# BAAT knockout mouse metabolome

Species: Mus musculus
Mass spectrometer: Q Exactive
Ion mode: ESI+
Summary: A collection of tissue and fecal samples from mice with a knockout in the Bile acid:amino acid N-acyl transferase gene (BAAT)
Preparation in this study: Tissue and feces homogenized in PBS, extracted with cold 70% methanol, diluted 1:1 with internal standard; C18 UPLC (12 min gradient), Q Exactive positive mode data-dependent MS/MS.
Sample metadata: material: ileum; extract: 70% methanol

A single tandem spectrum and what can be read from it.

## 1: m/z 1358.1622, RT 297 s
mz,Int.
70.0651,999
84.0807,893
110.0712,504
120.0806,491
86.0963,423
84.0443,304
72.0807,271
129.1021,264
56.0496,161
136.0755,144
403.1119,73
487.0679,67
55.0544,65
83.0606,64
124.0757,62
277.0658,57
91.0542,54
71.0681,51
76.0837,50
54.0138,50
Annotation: Small ions: 136.0755 C8H10NO+, 129.1021 C6H13N2O+, 124.0757 C7H10NO+, 120.0806 C8H10N+, 110.0712 C5H8N3+, 91.0542 C7H7+, 86.0963 C5H12N+, 84.0807 C5H10N+, 84.0443 C4H6NO+, 83.0606 C4H7N2+, 72.0807 C4H10N+, 70.0651 C4H8N+, 56.0496 C3H6N+, 55.0544 C4H7+. Often a marker: 120.0806 (phenylalanine immonium), 110.0712 (histidine immonium), 86.0963 (leucine or isoleucine immonium); isomers are possible.
